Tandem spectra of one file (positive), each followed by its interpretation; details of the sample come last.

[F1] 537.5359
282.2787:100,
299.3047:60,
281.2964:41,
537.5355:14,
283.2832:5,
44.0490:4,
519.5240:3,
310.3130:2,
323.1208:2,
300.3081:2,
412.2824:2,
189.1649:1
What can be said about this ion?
[M+H]+ of C34H68N2O2; a weak lead is N-[2-(hexadecanoylamino)ethyl]hexadecanamide, CCCCCCCCCCCCCCCC(=O)NCCNC(=O)CCCCCCCCCCCCCCC or something close to it. Class: Fatty Acyls. Retention 165 s.
Ranked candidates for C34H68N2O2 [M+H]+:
- N-[2-(hexadecanoylamino)ethyl]hexadecanamide, CCCCCCCCCCCCCCCC(=O)NCCNC(=O)CCCCCCCCCCCCCCC, p=0.68
- not listed, p=0.32

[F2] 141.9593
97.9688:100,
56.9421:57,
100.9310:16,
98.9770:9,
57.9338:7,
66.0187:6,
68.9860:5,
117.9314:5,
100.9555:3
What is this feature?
Reads as inorganic or metal-containing ion. Retention 190 s.

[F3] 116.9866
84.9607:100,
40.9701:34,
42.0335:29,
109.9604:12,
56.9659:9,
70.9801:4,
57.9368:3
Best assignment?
Reads as inorganic or metal-containing ion. Retention 191 s.

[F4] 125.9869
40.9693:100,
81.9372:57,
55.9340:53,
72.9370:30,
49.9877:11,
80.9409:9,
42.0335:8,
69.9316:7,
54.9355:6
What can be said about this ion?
Reads as inorganic or metal-containing ion. Retention 192 s.

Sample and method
Organism: Penicillium phoeniceum
Mass spectrometer: 6545 Q-TOF LC/MS
Sample metadata: genotype: wild type; strain: CBS 249.31; medium: CY30; extract: diluted in acetonitrile; time: 11 days
Project: Phoenicin switch: Penicillium atrosanguineum on various growth media dataset 2
